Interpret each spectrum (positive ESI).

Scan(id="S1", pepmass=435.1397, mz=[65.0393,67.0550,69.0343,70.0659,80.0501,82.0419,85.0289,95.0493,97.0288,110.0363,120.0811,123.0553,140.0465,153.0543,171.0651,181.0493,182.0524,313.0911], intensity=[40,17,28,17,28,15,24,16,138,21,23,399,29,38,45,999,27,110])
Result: Fragments with one fitting formula: 123.0553 C6H7N2O+, 97.0288 C5H5O2+. Collision energy 27.5.

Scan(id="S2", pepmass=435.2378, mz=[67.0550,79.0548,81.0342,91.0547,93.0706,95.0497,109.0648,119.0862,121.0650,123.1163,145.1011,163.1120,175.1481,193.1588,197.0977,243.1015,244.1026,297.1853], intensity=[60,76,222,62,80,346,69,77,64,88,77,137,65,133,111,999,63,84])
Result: Best ion formula, uncertain: C24H35O7+. Collision energy 27.5.
Assigned peaks: 297.1853 C20H25O2+ | 243.1015 C15H15O3+ | 193.1588 C13H21O+ | 175.1481 C13H19+ | 163.1120 C11H15O+ | 145.1011 C11H13+ | 123.1163 C9H15+ | 121.0650 C8H9O+ | 119.0862 C9H11+ | 109.0648 C7H9O+ | 95.0497 C6H7O+ | 93.0706 C7H9+ | 91.0547 C7H7+ | 81.0342 C5H5O+ | 79.0548 C6H7+ | 67.0550 C5H7+

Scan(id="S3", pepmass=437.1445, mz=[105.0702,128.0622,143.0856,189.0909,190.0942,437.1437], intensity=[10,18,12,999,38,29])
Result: Best ion formula, uncertain: C21H25O10+. Collision energy 27.5.
Assigned peaks: 437.1437 C21H25O10+ precursor | 189.0909 C12H13O2+

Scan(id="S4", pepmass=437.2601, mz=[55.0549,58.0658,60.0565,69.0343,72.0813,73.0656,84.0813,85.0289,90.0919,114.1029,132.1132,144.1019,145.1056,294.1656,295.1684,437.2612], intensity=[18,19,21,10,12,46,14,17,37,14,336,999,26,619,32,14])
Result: Fragments with one fitting formula: 144.1019 C7H14NO2+, 132.1132 C5H14N3O+. Candidate ion formulas, none certain: C18H37N4O8+ 0.11. Collision energy 27.5.

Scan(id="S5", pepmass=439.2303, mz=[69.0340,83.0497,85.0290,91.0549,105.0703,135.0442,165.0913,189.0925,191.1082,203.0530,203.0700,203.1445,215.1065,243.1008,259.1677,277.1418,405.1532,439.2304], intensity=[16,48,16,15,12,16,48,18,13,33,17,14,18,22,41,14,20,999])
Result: Best ion formula, uncertain: C21H36NaO8+. Collision energy 27.5.
Assigned peaks: 439.2304 C21H36NaO8+ precursor | 277.1418 C14H22NaO4+ | 259.1677 C15H24NaO2+ | 215.1065 C14H15O2+ | 203.0700 C12H11O3+ | 203.0530 C6H12NaO6+ | 165.0913 C10H13O2+ | 135.0442 C8H7O2+ | 105.0703 C8H9+ | 91.0549 C7H7+ | 85.0290 C4H5O2+ | 83.0497 C5H7O+ | 69.0340 C4H5O+
Possible structures for C21H36O8 [M+Na]+ (probability): 0.12 CC1C(=O)CC(O)C2(C)CCC(C(C)(C)OC3OC(CO)C(O)C(O)C3O)CC12 | 0.04 C=C(C)C1CCC2(C)C(OC3OC(CO)C(O)C(O)C3O)C(O)CC(C)(O)C2C1 | 0.04 CC1C(=O)CCC2(O)CCC(C(C)(C)OC3OC(CO)C(O)C(O)C3O)CC12C | 0.03 CC(CO)C1=CCC2(C)C(OC3OC(CO)C(O)C(O)C3O)CCC(C)(O)C2C1 | 0.77 not listed

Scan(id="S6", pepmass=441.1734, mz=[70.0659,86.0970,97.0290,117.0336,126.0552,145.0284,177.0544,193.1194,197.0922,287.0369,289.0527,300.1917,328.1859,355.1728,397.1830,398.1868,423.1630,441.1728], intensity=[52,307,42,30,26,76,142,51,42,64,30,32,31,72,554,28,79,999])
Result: Losses from the precursor: H2O to 423.1630, CO2 to 397.1830, C3H2O3 to 355.1728. Fragments with one fitting formula: 97.0290 C5H5O2+, 86.0970 C5H12N+. Collision energy 27.5.

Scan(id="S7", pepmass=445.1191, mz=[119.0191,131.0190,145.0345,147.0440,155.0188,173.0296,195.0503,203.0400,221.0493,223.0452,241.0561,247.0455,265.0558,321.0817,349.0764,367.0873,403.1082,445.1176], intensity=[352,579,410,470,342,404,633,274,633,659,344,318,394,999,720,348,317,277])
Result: Losses from the precursor: C2H2O to 403.1082, C6H12O6 to 265.0558. Collision energy 27.5.

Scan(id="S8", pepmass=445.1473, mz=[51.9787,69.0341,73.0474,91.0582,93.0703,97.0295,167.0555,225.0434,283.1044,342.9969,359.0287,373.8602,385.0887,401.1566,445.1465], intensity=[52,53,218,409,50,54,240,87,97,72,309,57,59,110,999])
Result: Best ion formula, uncertain: C21H26NaO9+. Collision energy 27.5.

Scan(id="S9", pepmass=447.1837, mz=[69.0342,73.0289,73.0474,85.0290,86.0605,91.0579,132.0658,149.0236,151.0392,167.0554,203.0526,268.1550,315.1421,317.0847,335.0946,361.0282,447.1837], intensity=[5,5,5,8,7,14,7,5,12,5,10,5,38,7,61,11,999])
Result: Ion C18H32NaO11+, likely [M+Na]+ of C18H32O11; structure open. Class: Fatty Acyls. Collision energy 27.5.
Assigned peaks: 447.1837 C18H32NaO11+ precursor | 335.0946 C11H20NaO10+ | 317.0847 C11H18NaO9+ | 315.1421 C13H24NaO7+ | 203.0526 C6H12NaO6+ | 167.0554 C5H11O6+ | 151.0392 C8H7O3+ | 149.0236 C8H5O3+ | 85.0290 C4H5O2+ | 73.0289 C3H5O2+ | 69.0342 C4H5O+
Possible structures for C18H32O11 [M+Na]+ (probability): 0.41 CC(=CCOC1OC(COC2OCC(O)(CO)C2O)C(O)C(O)C1O)C(C)(C)O | 0.59 not listed

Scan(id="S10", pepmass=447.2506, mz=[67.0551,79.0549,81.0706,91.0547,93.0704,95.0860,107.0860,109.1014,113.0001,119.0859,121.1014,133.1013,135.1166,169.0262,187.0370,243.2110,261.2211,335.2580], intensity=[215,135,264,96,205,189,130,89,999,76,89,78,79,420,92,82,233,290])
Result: Best ion formula, uncertain: C22H40O7P+. Collision energy 27.5.
Assigned peaks: 335.2580 C21H35O3+ | 261.2211 C18H29O+ | 243.2110 C18H27+ | 187.0370 C4H12O6P+ | 169.0262 C4H10O5P+ | 135.1166 C10H15+ | 133.1013 C10H13+ | 121.1014 C9H13+ | 119.0859 C9H11+ | 113.0001 CH6O4P+ | 109.1014 C8H13+ | 107.0860 C8H11+ | 95.0860 C7H11+ | 93.0704 C7H9+ | 91.0547 C7H7+ | 81.0706 C6H9+ | 79.0549 C6H7+ | 67.0551 C5H7+
Possible structures for C22H39O7P [M+H]+ (probability): 0.15 CCC=CCC=CCC=CCCCCCCCC(=O)OCC(O)COP(=O)(O)OC (in silico) | 0.85 not listed

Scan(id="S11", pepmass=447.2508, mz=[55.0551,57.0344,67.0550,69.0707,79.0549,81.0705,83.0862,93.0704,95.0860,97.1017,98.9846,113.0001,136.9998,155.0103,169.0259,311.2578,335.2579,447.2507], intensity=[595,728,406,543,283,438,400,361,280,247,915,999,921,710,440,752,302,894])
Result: Tentatively the lipid LPG 16:1 (C22H43O9P, [M+H-2H2O]+). Collision energy 27.5.
Assigned peaks: 447.2507 C22H40O7P+ precursor | 335.2579 C21H35O3+ | 311.2578 C19H35O3+ | 169.0259 C4H10O5P+ | 155.0103 C3H8O5P+ | 136.9998 C3H6O4P+ | 113.0001 CH6O4P+ | 98.9846 H4O4P+ | 97.1017 C7H13+ | 95.0860 C7H11+ | 93.0704 C7H9+ | 83.0862 C6H11+ | 81.0705 C6H9+ | 79.0549 C6H7+ | 69.0707 C5H9+ | 67.0550 C5H7+ | 57.0344 C3H5O+ | 55.0551 C4H7+

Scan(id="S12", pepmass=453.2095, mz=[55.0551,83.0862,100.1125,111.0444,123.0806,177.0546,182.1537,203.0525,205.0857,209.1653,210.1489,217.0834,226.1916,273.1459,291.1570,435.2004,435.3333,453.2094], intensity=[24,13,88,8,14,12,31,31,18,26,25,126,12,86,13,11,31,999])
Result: Best ion formula, uncertain: C21H34NaO9+. Collision energy 27.5.
Assigned peaks: 453.2094 C21H34NaO9+ precursor | 435.2004 C21H32NaO8+ | 291.1570 C15H24NaO4+ | 273.1459 C15H22NaO3+ | 217.0834 C11H14NaO3+ | 205.0857 C12H13O3+ | 203.0525 C6H12NaO6+ | 177.0546 C10H9O3+ | 123.0806 C8H11O+ | 111.0444 C6H7O2+ | 83.0862 C6H11+ | 55.0551 C4H7+

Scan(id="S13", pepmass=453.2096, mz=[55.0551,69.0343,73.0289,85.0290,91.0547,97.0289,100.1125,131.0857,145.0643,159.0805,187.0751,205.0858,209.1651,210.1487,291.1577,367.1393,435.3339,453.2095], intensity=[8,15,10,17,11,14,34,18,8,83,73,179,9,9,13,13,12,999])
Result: Best ion formula, uncertain: C21H34NaO9+. Collision energy 27.5.
Assigned peaks: 453.2095 C21H34NaO9+ precursor | 291.1577 C15H24NaO4+ | 205.0858 C12H13O3+ | 187.0751 C12H11O2+ | 159.0805 C11H11O+ | 145.0643 C10H9O+ | 131.0857 C10H11+ | 97.0289 C5H5O2+ | 91.0547 C7H7+ | 85.0290 C4H5O2+ | 73.0289 C3H5O2+ | 69.0343 C4H5O+ | 55.0551 C4H7+

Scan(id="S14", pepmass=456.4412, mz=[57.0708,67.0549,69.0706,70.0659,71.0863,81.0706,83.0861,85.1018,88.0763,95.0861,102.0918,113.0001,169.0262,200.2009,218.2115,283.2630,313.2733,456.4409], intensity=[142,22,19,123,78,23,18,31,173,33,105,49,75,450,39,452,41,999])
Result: Best ion formula, uncertain: C28H58NO3+. Collision energy 27.5.
Assigned peaks: 456.4409 C28H58NO3+ precursor | 313.2733 C19H37O3+ | 283.2630 C18H35O2+ | 218.2115 C12H28NO2+ | 200.2009 C12H26NO+ | 95.0861 C7H11+ | 85.1018 C6H13+ | 81.0706 C6H9+ | 71.0863 C5H11+ | 69.0706 C5H9+ | 67.0549 C5H7+ | 57.0708 C4H9+

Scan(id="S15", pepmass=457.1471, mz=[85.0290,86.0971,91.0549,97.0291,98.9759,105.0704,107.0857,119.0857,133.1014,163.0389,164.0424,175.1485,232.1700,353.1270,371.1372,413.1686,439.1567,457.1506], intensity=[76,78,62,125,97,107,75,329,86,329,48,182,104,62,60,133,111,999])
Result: Fragments with one fitting formula: 133.1014 C10H13+, 119.0857 C9H11+, 107.0857 C8H11+, 105.0704 C8H9+, 97.0291 C5H5O2+, 91.0549 C7H7+, 86.0971 C5H12N+, 85.0290 C4H5O2+. Collision energy 27.5.

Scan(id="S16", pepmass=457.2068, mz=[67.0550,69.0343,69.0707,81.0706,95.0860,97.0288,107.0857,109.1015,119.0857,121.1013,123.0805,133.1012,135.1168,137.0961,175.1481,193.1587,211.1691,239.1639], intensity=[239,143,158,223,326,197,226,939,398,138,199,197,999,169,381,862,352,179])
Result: Losses from the precursor: C12H20O10 to 133.1012. Fragments with one fitting formula: 137.0961 C9H13O+, 135.1168 C10H15+, 133.1012 C10H13+, 123.0805 C8H11O+, 121.1013 C9H13+, 119.0857 C9H11+, 109.1015 C8H13+, 107.0857 C8H11+, 97.0288 C5H5O2+, 95.0860 C7H11+, 81.0706 C6H9+. Collision energy 27.5.

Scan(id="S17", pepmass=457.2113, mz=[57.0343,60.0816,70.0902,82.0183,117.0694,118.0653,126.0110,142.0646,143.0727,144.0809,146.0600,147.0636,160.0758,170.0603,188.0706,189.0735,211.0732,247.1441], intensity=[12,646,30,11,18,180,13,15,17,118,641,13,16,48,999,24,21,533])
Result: Fragments with one fitting formula: 144.0809 C10H10N+, 118.0653 C8H8N+. Collision energy 27.5.

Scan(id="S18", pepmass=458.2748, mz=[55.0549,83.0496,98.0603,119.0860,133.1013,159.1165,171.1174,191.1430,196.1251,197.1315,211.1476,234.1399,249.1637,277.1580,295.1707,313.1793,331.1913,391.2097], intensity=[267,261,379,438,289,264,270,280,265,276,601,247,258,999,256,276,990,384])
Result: Best ion formula, uncertain: C23H40NO8+. Collision energy 27.5.
Assigned peaks: 331.1913 C20H27O4+ | 313.1793 C20H25O3+ | 249.1637 C19H21+ | 234.1399 C18H18+• | 211.1476 C16H19+ | 196.1251 C15H16+• | 191.1430 C13H19O+ | 171.1174 C13H15+ | 159.1165 C12H15+ | 133.1013 C10H13+ | 119.0860 C9H11+ | 98.0603 C5H8NO+ | 83.0496 C5H7O+ | 55.0549 C4H7+

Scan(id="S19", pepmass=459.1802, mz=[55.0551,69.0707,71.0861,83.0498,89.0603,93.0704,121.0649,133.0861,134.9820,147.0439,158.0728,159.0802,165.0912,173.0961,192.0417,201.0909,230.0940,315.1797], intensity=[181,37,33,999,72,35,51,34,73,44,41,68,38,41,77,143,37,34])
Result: Candidate ion formulas, none certain: C28H27O6+ 0.86. If C28H27O6+: fragments: 201.0909 C13H13O2+, 173.0961 C12H13O+, 159.0802 C11H11O+, 147.0439 C9H7O2+, 121.0649 C8H9O+, 83.0498 C5H7O+, 55.0551 C4H7+. Collision energy 27.5.

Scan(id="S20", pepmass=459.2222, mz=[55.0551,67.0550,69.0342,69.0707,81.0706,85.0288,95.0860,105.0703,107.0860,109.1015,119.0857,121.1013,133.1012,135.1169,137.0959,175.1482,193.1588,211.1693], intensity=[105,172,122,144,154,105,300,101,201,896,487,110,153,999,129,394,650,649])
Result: [M+H]+ of C22H34O10; a weak lead is CC1=CC(=O)CC(C)(C)C1CCC(C)OC1OC(COC(=O)CC(=O)O)C(O)C(O)C1O or something close to it. Class: Fatty Acyls. Collision energy 27.5.
Assigned peaks: 211.1693 C13H23O2+ | 193.1588 C13H21O+ | 175.1482 C13H19+ | 137.0959 C9H13O+ | 135.1169 C10H15+ | 133.1012 C10H13+ | 121.1013 C9H13+ | 119.0857 C9H11+ | 109.1015 C8H13+ | 107.0860 C8H11+ | 105.0703 C8H9+ | 95.0860 C7H11+ | 85.0288 C4H5O2+ | 81.0706 C6H9+ | 69.0707 C5H9+ | 69.0342 C4H5O+ | 67.0550 C5H7+ | 55.0551 C4H7+
Possible structures for C22H34O10 [M+H]+ (probability): 0.68 CC1=CC(=O)CC(C)(C)C1CCC(C)OC1OC(COC(=O)CC(=O)O)C(O)C(O)C1O | 0.32 not listed

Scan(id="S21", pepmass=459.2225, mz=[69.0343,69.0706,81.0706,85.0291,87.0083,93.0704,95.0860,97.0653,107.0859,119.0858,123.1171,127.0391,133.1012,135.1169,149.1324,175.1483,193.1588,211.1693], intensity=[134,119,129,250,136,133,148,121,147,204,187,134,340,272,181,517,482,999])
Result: [M+H]+ of C22H34O10; a weak lead is CC1=CC(=O)CC(C)(C)C1CCC(C)OC1OC(COC(=O)CC(=O)O)C(O)C(O)C1O or something close to it. Class: Fatty Acyls. Collision energy 27.5.
Assigned peaks: 211.1693 C13H23O2+ | 193.1588 C13H21O+ | 175.1483 C13H19+ | 149.1324 C11H17+ | 135.1169 C10H15+ | 133.1012 C10H13+ | 127.0391 C6H7O3+ | 123.1171 C9H15+ | 119.0858 C9H11+ | 107.0859 C8H11+ | 97.0653 C6H9O+ | 95.0860 C7H11+ | 93.0704 C7H9+ | 87.0083 C3H3O3+ | 85.0291 C4H5O2+ | 81.0706 C6H9+ | 69.0706 C5H9+ | 69.0343 C4H5O+
Possible structures for C22H34O10 [M+H]+ (probability): 0.66 CC1=CC(=O)CC(C)(C)C1CCC(C)OC1OC(COC(=O)CC(=O)O)C(O)C(O)C1O | 0.34 not listed

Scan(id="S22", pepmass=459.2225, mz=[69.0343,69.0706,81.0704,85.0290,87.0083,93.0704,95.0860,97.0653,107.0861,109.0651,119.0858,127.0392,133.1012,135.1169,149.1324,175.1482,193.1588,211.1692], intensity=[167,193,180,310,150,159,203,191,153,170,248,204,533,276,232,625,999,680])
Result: Ion C22H35O10+, likely [M+H]+ of C22H34O10; structure open. Collision energy 27.5.
Assigned peaks: 211.1692 C13H23O2+ | 193.1588 C13H21O+ | 175.1482 C13H19+ | 149.1324 C11H17+ | 135.1169 C10H15+ | 133.1012 C10H13+ | 127.0392 C6H7O3+ | 119.0858 C9H11+ | 109.0651 C7H9O+ | 107.0861 C8H11+ | 97.0653 C6H9O+ | 95.0860 C7H11+ | 93.0704 C7H9+ | 87.0083 C3H3O3+ | 85.0290 C4H5O2+ | 81.0704 C6H9+ | 69.0706 C5H9+ | 69.0343 C4H5O+

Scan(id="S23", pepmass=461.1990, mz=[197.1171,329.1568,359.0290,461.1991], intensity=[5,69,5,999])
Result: Best ion formula, uncertain: C19H34NaO11+. Class: Fatty Acyls. Collision energy 27.5.
Assigned peaks: 461.1991 C19H34NaO11+ precursor | 329.1568 C14H26NaO7+ | 197.1171 C11H17O3+

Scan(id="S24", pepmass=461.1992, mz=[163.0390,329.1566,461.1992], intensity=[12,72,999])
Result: Best ion formula, uncertain: C19H34NaO11+. Collision energy 27.5.
Assigned peaks: 461.1992 C19H34NaO11+ precursor | 329.1566 C14H26NaO7+ | 163.0390 C9H7O3+

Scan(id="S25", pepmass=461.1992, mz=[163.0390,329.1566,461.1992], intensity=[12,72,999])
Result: Best ion formula, uncertain: C19H34NaO11+. Collision energy 27.5.
Assigned peaks: 461.1992 C19H34NaO11+ precursor | 329.1566 C14H26NaO7+ | 163.0390 C9H7O3+

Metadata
Species named by the depositors: Leonurus japonicus
Instrument: Q Exactive
Study: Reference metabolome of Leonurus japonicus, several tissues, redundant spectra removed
